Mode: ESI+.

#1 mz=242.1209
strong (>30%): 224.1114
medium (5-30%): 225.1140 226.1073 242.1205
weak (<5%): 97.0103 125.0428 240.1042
Ion C12H20NO2S+, likely [M+H]+ of C12H19NO2S; structure open. Confidence 0.84. Retention time: 105 s.
Peak assignments: 97.0103 = C5H5S+; 224.1114 = C12H18NOS+ loss of H2O; 242.1205 = precursor

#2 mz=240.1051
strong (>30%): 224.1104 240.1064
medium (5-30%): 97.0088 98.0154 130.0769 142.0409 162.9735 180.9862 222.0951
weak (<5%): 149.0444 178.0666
Composition C12H18NO2S+; not identified further. A better scan would help confirm this. Retention time: 133 s.

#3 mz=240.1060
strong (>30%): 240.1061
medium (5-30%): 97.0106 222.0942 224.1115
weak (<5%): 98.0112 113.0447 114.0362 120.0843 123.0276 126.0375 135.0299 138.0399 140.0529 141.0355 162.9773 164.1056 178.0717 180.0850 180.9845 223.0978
Ion C12H18NO2S+, likely [M+H]+ of C12H17NO2S; structure open. Confidence 0.81. Retention time: 138 s.
Peak assignments: 97.0106 = C5H5S+; 114.0362 = C5H8NS+; 120.0843 = C5H14NS+; 126.0375 = C6H8NS+; 180.0850 = C10H14NS+ loss of C2H4O2; 222.0942 = C12H16NOS+ loss of H2O; 240.1061 = precursor

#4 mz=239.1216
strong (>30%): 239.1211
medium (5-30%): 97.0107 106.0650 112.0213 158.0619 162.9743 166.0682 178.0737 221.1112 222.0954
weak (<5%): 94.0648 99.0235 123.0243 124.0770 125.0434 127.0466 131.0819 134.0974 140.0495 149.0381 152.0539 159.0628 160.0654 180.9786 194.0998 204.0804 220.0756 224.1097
Ion C12H19N2OS+, likely [M+H]+ of C12H18N2OS; structure open. Retention time: 154 s.

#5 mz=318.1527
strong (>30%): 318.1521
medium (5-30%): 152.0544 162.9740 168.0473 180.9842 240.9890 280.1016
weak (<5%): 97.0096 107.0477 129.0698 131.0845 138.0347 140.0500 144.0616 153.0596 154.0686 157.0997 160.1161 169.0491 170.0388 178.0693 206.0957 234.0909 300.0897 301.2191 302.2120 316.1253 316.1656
Best ion formula, uncertain: C18H24NO2S+. Retention time: 162 s.

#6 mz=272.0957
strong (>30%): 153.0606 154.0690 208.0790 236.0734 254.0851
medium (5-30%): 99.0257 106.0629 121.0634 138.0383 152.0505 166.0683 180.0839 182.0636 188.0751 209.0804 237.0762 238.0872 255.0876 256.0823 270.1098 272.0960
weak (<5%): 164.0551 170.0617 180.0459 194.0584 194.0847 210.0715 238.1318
Ion C12H18NO4S+, likely [M+H]+ of C12H17NO4S; structure open. Confidence 0.77. Retention time: 163 s.
Ranked candidates for C12H17NO4S [M+H]+: Nc1cc(CCCC(=O)O)sc1CCCC(=O)O: 0.10; something else: 0.90
Peak assignments: 99.0257 = C5H7S+; 154.0690 = C8H12NS+; 180.0839 = C10H14NS+ loss of C2H4O4; 182.0636 = C9H12NOS+ loss of C3H6O3; 188.0751 = C8H14NO2S+ loss of C4H4O2; 208.0790 = C11H14NOS+ loss of CH2O2 + H2O; 236.0734 = C12H14NO2S+ loss of 2 H2O; 254.0851 = C12H16NO3S+ loss of H2O; 272.0960 = precursor

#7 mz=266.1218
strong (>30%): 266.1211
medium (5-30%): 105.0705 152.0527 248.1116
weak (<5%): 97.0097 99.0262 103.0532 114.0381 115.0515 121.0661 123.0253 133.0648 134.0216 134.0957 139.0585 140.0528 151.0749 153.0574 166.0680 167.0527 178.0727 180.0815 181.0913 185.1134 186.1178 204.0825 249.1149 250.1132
Ion C14H20NO2S+, likely [M+H]+ of C14H19NO2S; structure open. Confidence 0.77. Retention time: 166 s.
Peak assignments: 97.0097 = C5H5S+; 99.0262 = C5H7S+; 103.0532 = C8H7+; 105.0705 = C8H9+; 114.0381 = C5H8NS+; 123.0253 = C7H7S+; 133.0648 = C9H9O+; 134.0957 = C9H12N+; 139.0585 = C8H11S+; 151.0749 = C9H11O2+; 167.0527 = C9H11OS+ loss of C5H9NO; 180.0815 = C13H10N+ loss of CH10O2S; 248.1116 = C14H18NOS+ loss of H2O; 266.1211 = precursor

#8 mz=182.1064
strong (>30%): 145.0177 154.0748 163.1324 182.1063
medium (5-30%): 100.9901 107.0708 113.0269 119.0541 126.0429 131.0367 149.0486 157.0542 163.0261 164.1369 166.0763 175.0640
Mass differences fit C2H4 to 154.0748, C4H8 to 126.0429. No confident formula. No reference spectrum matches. Retention time: 166 s.

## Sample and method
Source: Cyanobacteria
Mass spectrometer: maXis
Project: Cyanobacteria Plate 32 33 34
Tags: cyanobacterial extracts
MassIVE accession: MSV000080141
